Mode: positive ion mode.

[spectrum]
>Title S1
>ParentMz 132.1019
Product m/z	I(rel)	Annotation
132.1024	41	C6H14NO2+ (precursor)
124.9683	14
120.0261	11
87.0993	8
86.0962	100	C5H12N+
Annotation: Tentatively Leucine, CC(C)CC(N)C(=O)O or a related isomer (C6H13NO2, [M+H]+). Likely class: Carboxylic acids and derivatives. (p = 0.59). RT 12.6 min.
Structure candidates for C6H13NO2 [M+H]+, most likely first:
- 0.59 Leucine, CC(C)CC(N)C(=O)O
- 0.09 Isoleucine, CCC(C)C(N)C(=O)O
- 0.32 not listed

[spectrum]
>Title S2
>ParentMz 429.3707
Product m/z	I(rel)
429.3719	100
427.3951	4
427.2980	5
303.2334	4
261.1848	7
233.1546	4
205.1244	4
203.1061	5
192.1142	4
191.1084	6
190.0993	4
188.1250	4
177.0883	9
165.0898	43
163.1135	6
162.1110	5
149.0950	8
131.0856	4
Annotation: The ion is C29H49O2+. This scan alone may not settle the call. RT 12.7 min.

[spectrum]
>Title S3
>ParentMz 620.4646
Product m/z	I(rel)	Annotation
620.4639	58	C33H67NO7P+ (precursor)
618.5541	12
618.4752	10
617.5273	27
617.4830	23
617.4343	13
480.4441	12
479.4421	26
380.2204	11	C17H35NO6P+
364.2613	56	C18H39NO4P+
340.2873	9
339.2854	11
279.2617	14
277.2104	10
258.2196	9
257.2118	100	C15H29O3+
257.1838	9
183.1749	13	C12H23O+
Annotation: Likely the lipid PE O-28:1 (C33H66NO7P, [M+H]+). (p = 0.75). RT 12.2 min.

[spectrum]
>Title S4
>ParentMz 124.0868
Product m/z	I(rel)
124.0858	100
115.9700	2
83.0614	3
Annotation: Ion formula probably C6H10N3+. This scan alone may not settle the call. RT 12.5 min.

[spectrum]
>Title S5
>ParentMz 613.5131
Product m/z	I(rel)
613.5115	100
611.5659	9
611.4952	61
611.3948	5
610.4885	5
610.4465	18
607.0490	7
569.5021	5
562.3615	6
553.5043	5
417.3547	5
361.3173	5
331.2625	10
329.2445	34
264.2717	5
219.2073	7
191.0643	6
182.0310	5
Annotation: No formula scored well. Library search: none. RT 12.8 min.

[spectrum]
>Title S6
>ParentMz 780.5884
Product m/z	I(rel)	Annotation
780.5894	29	C45H83NO7P+ (precursor)
778.5690	8
640.5729	6
639.5754	7
637.5541	4
420.3236	7	C22H47NO4P+
392.2860	4
389.3035	11	C25H41O3+
362.2710	3
361.2718	16	C23H37O3+
185.0795	5
184.0731	100	C5H15NO4P+
146.9819	4
Annotation: The ion is C45H83NO7P+. Likely class: Glycerophospholipids. This scan alone may not settle the call. (p = 0.96). RT 12.2 min.

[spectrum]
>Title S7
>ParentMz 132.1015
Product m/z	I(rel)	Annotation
132.1003	91	C6H14NO2+ (precursor)
115.9675	21
97.0083	10
86.0958	100	C5H12N+
Annotation: Tentatively Leucine, CC(C)CC(N)C(=O)O or a related isomer (C6H13NO2, [M+H]+). Likely class: Carboxylic acids and derivatives. (p = 0.53). RT 12.0 min.
Structure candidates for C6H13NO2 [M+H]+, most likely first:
- 0.53 Leucine, CC(C)CC(N)C(=O)O
- 0.07 Isoleucine, CCC(C)C(N)C(=O)O
- 0.40 not listed

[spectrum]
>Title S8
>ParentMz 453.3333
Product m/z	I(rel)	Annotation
453.3345	100	C28H46NaO3+ (precursor)
451.4875	4
451.3708	4
451.3337	3
449.4527	5
449.2934	4
433.1630	4
274.3180	8
256.2665	5
228.1266	8
200.1891	7
188.0355	3
187.0364	83	C9H8NaO3+
109.0990	7
Annotation: Ion formula probably C28H46NaO3+. This ion alone may not settle the call. (p = 0.76). RT 12.8 min.

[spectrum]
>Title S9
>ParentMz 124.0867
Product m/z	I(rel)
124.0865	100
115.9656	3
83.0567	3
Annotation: Ion formula probably C6H10N3+. This scan alone may not settle the call. RT 11.9 min.

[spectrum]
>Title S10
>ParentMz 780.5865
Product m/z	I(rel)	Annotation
780.5899	25	C45H83NO7P+ (precursor)
778.5688	10
777.5645	6
776.6198	6
776.5569	14
639.5691	13	C43H75O3+
637.5487	5
554.3728	5
420.3200	8
389.3025	9
362.2733	6
361.2731	22	C23H37O3+
185.0793	9
184.0721	100	C9H12O4+•
184.0453	6
135.1140	5
125.0003	5	C2H6O4P+
121.0997	6
Annotation: Ion formula probably C45H83NO7P+. This scan alone may not settle the call. (p = 0.73). RT 12.8 min.

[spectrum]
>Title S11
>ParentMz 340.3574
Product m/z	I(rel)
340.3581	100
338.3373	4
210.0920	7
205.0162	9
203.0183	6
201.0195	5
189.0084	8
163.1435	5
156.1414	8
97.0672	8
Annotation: Ion formula probably C22H46NO+. This scan alone may not settle the call. RT 11.9 min.

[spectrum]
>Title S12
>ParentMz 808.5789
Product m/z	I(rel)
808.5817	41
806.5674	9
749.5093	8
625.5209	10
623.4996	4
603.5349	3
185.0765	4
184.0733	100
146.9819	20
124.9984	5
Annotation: Likely the lipid PC 38:6 (C46H80NO8P, [M+H]+). The selected precursor is its M+2 isotope peak. (p = 0.72). RT 12.0 min.

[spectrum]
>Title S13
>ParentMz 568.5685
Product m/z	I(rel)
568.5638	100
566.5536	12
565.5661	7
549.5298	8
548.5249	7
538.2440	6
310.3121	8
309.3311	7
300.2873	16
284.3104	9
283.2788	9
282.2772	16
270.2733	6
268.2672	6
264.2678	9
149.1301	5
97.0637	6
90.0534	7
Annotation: Ion formula probably C36H74NO3+. This scan alone may not settle the call. RT 12.4 min.

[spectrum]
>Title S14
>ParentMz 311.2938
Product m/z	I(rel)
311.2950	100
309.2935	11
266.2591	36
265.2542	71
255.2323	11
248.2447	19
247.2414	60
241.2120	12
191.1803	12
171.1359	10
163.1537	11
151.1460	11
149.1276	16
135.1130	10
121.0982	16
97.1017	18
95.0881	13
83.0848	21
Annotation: The ion is C20H39O2+. This scan alone may not settle the call. RT 12.3 min.

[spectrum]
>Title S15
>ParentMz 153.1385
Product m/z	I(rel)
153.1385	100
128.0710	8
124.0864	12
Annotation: The ion is C9H17N2+. This scan alone may not settle the call. RT 12.2 min.

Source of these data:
Source: Mus musculus
Acquired on: maXis
Sample: time: 11 months; health: HCC; treatment: high-fat diet; material: feces; antibiotics: none; strain: C57Bl/6; extract: ethanol-water (9:1); method: reverse phase C18, ESI positive, maXis Impact HD
Project: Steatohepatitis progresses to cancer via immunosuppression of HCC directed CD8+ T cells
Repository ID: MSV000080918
